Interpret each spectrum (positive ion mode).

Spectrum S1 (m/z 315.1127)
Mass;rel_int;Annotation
81.070;7;
95.049;7;C6H7O+
95.085;9;
105.033;75;C7H5O+
149.060;158;C9H9O2+ (loss of C11H6N2)
168.081;10;C12H10N+ (loss of C8H5NO2)
196.076;26;C13H10NO+ (loss of C7H5NO)
209.071;7;C13H9N2O+ (loss of C7H6O)
265.108;21;
271.123;20;C19H15N2+ (loss of CO2)
283.118;9;
287.117;104;C19H15N2O+ (loss of CO)
315.112;999;C20H15N2O2+ (precursor)
ID: Tentative composition C20H15N2O2+. (p = 0.60). It comes off at 603 s.

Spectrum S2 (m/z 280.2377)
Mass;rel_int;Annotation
79.055;86;C6H7+
81.070;403;C6H9+ (loss of C10H21N3O)
82.073;161;
83.086;161;C6H11+ (loss of C10H19N3O)
89.060;209;
91.054;64;C7H7+ (loss of C9H23N3O)
93.070;185;C7H9+ (loss of C9H21N3O)
95.085;463;C7H11+ (loss of C9H19N3O)
96.089;163;
98.096;740;C6H12N+ (loss of C10H18N2O)
99.081;72;C6H11O+ (loss of C10H19N3)
109.101;177;C8H13+ (loss of C8H17N3O)
110.105;139;
119.086;89;C9H11+ (loss of C7H19N3O)
123.117;72;C9H15+ (loss of C7H15N3O)
125.060;70;
135.117;66;C10H15+ (loss of C6H15N3O)
148.120;56;
175.057;58;
208.170;669;C13H22NO+ (loss of C3H8N2)
217.159;281;
235.115;456;
235.180;999;C14H23N2O+ (loss of C2H7N)
262.088;125;
262.225;85;
263.164;200;
263.199;78;
280.235;459;C16H30N3O+ (precursor)
ID: Tentative composition C16H30N3O+. (p = 0.61). It comes off at 604 s.

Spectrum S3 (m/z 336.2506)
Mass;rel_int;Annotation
219.175;16;C15H23O+ (loss of C3H12NNaO2)
222.147;9;C11H21NNaO2+ (loss of C7H14O)
231.091;9;
236.162;152;C12H23NNaO2+ (loss of C6H12O)
249.101;11;
250.178;147;C13H25NNaO2+ (loss of C5H10O)
255.211;8;
264.193;9;C14H27NNaO2+ (loss of C4H8O)
267.111;11;
273.222;14;
301.215;11;
318.210;6;
319.225;17;C18H32NaO3+ (loss of NH3)
319.275;8;
336.251;999;C18H35NNaO3+ (precursor)
ID: C18H35NNaO3+; most likely C18H35NO3 as [M+Na]+. No structure assigned. (p = 0.70). It comes off at 615 s.

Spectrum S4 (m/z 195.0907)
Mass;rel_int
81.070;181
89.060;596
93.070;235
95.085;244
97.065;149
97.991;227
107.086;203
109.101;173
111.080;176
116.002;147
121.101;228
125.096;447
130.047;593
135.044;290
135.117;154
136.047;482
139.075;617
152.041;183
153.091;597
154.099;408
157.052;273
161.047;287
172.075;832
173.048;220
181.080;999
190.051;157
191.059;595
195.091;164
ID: Fragments with one fitting formula: 121.101 C9H13+, 93.070 C7H9+, 89.060 C4H9O2+. Commonly read as 89.060 (polyethylene glycol unit), though other structures fit. It comes off at 616 s.

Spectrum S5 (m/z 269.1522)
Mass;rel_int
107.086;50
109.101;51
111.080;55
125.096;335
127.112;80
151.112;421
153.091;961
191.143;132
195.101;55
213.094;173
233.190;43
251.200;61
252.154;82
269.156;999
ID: Fragments with one fitting formula: 109.101 C8H13+, 107.086 C8H11+. Candidate ion formulas, none certain: C18H21O2+, score 0.18. It comes off at 618 s.

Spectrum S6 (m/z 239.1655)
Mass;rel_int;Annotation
81.070;126;C6H9+ (loss of C8H14O3)
83.086;185;C6H11+ (loss of C8H12O3)
89.060;82;
93.070;90;C7H9+ (loss of C7H14O3)
95.086;346;C7H11+ (loss of C7H12O3)
105.070;76;C8H9+ (loss of C6H14O3)
107.086;88;C8H11+ (loss of C6H12O3)
109.101;164;C8H13+ (loss of C6H10O3)
119.085;83;C9H11+ (loss of C5H12O3)
121.101;88;C9H13+ (loss of C5H10O3)
123.080;108;C8H11O+ (loss of C6H12O2)
127.075;124;C7H11O2+ (loss of C7H12O)
133.101;96;C10H13+ (loss of C4H10O3)
137.096;91;C9H13O+ (loss of C5H10O2)
147.117;81;C11H15+ (loss of C3H8O3)
151.148;624;C11H19+ (loss of C3H4O3)
155.107;84;C9H15O2+ (loss of C5H8O)
161.060;176;
161.133;59;C12H17+ (loss of C2H6O3)
169.159;372;C11H21O+ (loss of C3H2O2)
179.068;91;
183.102;276;C10H15O3+ (loss of C4H8)
189.164;181;
193.159;73;C13H21O+ (loss of CH2O2)
197.154;999;C12H21O2+ (loss of C2H2O)
221.097;195;
221.154;236;C14H21O2+ (loss of H2O)
221.188;74;
ID: Tentative composition C14H23O3+. (p = 0.58). It comes off at 619 s.

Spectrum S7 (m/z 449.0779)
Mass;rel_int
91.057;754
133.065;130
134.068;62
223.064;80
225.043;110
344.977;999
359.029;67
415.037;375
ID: Candidate ion formulas, none certain: C21H16F3N2O4S+, score 0.61. Top candidate: [M+H]+ of C21H15F3N2O4S. If C21H16F3N2O4S+: assigned ions: 415.037 C20H10F3N2O3S+, 133.065 C9H9O+. It comes off at 622 s.

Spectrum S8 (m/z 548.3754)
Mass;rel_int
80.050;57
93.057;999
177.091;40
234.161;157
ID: Fragments with one fitting formula: 80.050 C5H6N+. Candidate ion formulas, none certain: C35H50NO4+, score 0.13. It comes off at 624 s.
